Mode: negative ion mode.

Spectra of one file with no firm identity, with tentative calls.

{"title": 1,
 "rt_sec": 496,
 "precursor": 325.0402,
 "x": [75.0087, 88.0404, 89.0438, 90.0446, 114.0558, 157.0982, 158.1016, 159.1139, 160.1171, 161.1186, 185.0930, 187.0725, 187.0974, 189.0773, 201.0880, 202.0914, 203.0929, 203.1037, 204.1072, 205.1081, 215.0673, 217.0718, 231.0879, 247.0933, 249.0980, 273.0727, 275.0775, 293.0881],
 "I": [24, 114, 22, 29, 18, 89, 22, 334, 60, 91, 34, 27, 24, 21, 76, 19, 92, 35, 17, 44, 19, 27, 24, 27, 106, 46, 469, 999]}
Fragments with one fitting formula: 88.0404 C3H6NO2-.

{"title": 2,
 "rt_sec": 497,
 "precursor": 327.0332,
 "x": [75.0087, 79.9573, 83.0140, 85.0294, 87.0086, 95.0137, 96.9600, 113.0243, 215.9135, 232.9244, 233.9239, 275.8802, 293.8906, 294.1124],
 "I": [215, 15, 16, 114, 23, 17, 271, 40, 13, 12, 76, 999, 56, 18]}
Fragments with one fitting formula: 85.0294 C4H5O2-, 75.0087 C2H3O3-.

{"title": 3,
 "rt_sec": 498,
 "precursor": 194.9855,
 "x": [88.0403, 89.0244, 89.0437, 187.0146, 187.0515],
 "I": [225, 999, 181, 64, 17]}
Not annotated.

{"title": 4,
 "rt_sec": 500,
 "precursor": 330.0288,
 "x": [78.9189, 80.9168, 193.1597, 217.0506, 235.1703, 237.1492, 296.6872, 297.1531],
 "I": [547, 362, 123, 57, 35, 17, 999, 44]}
Reads as inorganic or metal-containing ion. (p = 0.65)

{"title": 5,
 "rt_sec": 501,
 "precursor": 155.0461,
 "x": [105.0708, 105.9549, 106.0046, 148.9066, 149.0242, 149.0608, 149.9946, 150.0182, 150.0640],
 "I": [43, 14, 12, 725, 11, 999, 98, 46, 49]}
Ion formula probably C6H7N2O3-. Some main peaks are unassigned, so the spectrum may be mixed.

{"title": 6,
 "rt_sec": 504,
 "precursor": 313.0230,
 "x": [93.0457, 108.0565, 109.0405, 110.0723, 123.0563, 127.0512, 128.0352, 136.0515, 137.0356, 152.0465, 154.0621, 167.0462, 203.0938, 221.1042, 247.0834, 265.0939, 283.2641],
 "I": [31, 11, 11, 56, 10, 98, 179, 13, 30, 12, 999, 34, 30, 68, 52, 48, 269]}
Fragments with one fitting formula: 154.0621 C6H8N3O2-, 128.0352 C5H6NO3-, 127.0512 C5H7N2O2-, 110.0723 C5H8N3-.

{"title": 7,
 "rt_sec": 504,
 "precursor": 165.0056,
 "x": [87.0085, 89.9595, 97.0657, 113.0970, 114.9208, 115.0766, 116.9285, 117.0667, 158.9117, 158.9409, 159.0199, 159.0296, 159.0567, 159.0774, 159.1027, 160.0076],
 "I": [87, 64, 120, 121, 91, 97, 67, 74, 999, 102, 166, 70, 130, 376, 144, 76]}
Fragments with one fitting formula: 87.0085 C3H3O3-.

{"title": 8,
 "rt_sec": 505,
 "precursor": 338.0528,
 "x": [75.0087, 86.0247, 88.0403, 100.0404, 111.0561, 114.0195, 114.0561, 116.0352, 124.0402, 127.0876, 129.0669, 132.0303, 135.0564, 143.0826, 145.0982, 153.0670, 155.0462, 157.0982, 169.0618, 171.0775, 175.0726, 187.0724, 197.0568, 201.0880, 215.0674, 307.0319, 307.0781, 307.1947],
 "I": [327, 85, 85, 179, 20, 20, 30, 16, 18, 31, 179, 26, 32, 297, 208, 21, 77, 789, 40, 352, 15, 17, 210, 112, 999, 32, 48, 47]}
Fragments with one fitting formula: 155.0462 C6H7N2O3-, 129.0669 C5H9N2O2-, 100.0404 C4H6NO2-, 88.0403 C3H6NO2-, 86.0247 C3H4NO2-, 75.0087 C2H3O3-.

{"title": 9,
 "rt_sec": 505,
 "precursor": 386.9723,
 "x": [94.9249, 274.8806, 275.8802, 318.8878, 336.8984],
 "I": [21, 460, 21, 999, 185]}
Reads as inorganic or metal-containing ion. (p = 0.65)

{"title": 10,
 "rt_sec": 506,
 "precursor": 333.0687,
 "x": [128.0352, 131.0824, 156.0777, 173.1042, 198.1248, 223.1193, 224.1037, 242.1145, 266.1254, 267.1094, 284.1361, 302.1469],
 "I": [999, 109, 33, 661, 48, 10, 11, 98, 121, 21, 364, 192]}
Fragments with one fitting formula: 131.0824 C5H11N2O2-, 128.0352 C5H6NO3-.

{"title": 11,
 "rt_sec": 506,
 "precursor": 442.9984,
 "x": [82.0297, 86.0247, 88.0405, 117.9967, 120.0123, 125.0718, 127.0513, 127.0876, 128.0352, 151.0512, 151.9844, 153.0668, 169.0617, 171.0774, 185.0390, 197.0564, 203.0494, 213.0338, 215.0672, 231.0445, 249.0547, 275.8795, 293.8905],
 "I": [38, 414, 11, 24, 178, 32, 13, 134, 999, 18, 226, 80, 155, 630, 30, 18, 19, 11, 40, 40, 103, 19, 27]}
Fragments with one fitting formula: 171.0774 C7H11N2O3-, 169.0617 C7H9N2O3-, 128.0352 C5H6NO3-, 86.0247 C3H4NO2-. Tentative formulas, best first: C13H16ClN2O9S2- 0.34.

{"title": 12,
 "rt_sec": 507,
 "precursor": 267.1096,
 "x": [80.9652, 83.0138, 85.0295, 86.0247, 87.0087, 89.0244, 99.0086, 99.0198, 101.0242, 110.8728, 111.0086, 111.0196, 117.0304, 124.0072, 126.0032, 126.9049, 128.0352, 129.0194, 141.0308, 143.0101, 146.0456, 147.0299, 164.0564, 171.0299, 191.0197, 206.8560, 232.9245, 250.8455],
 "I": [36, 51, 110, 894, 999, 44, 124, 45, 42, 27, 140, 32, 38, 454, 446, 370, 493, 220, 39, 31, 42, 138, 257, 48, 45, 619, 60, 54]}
Fragments with one fitting formula: 128.0352 C5H6NO3-, 87.0087 C3H3O3-, 86.0247 C3H4NO2-, 85.0295 C4H5O2-, 83.0138 C4H3O2-.

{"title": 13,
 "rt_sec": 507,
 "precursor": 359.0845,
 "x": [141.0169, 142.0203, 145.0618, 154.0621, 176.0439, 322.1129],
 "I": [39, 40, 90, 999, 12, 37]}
Fragments with one fitting formula: 154.0621 C6H8N3O2-, 145.0618 C5H9N2O3-. Tentative formulas, best first: C13H19N4O4S2- 0.11.

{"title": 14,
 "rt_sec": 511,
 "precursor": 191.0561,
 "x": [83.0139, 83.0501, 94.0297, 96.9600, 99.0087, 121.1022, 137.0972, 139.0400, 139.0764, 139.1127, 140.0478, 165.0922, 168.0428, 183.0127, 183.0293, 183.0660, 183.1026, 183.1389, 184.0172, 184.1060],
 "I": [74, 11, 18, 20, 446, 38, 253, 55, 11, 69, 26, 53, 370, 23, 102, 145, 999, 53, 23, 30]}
Ion formula probably C7H11O6-. Some main peaks are unassigned, so the spectrum may be mixed.

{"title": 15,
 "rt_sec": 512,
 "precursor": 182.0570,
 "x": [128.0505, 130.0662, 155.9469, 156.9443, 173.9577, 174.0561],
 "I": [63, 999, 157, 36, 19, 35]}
Fragments with one fitting formula: 130.0662 C9H8N-, 128.0505 C9H6N-.

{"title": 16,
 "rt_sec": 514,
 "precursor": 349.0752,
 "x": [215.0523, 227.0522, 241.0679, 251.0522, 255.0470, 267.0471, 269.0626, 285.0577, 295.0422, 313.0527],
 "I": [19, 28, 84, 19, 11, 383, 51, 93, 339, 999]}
Tentative formulas, best first: C17H15ClFN2O3- 0.09.

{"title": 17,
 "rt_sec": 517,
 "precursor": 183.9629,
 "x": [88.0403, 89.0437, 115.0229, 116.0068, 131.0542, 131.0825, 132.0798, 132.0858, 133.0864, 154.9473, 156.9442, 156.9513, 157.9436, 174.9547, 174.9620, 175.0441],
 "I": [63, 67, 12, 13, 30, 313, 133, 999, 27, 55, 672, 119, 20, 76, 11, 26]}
Mass differences fit HCN to 156.9513.

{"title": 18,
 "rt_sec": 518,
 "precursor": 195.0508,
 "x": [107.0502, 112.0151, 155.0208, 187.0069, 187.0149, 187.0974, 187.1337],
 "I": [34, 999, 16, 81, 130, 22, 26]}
Ion formula probably C6H11O7-.

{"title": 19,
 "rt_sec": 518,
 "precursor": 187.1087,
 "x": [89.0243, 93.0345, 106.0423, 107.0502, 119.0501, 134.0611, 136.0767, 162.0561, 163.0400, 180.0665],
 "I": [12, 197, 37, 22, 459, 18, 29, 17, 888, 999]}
Ion formula probably C8H15N2O3-. Some main peaks are unassigned, so the spectrum may be mixed.
